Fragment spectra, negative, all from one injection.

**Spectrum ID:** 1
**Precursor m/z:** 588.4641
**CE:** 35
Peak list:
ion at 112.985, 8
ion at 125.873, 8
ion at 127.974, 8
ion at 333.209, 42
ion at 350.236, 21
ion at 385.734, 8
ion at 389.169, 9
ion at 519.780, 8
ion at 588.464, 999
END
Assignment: The ion is C33H66NO5S-. This scan alone may not settle the call. Retention 263 s.
Peaks: m/z 333.209 C17H33O4S- | m/z 350.236 C17H36NO4S- | m/z 588.464 precursor

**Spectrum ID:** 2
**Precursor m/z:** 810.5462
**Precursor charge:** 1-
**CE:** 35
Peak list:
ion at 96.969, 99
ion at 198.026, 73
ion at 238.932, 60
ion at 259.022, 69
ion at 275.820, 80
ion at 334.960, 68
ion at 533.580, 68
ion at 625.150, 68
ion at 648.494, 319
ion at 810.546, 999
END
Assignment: Losses from the precursor: C6H10O5 to 648.494. Retention 268 s.

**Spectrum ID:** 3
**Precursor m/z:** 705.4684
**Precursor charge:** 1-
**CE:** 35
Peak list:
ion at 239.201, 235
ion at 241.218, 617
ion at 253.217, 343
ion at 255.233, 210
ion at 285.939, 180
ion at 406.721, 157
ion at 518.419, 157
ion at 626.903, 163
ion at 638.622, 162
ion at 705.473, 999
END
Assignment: Ion formula probably C37H70O10P-. Retention 272 s.
Peaks: m/z 239.201 C15H27O2- | m/z 241.218 C15H29O2- | m/z 253.217 C16H29O2- | m/z 255.233 C16H31O2- | m/z 705.473 precursor

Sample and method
Source: Homo sapiens
Instrument: Obitrap ID-X Tribrid
Decomposition stage: Skeletonised
Method: HILIC, negative ESI, metabolomics
Time: 219 days post-mortem
Material: tibial bone
Clinical group: deceased body donor
Study: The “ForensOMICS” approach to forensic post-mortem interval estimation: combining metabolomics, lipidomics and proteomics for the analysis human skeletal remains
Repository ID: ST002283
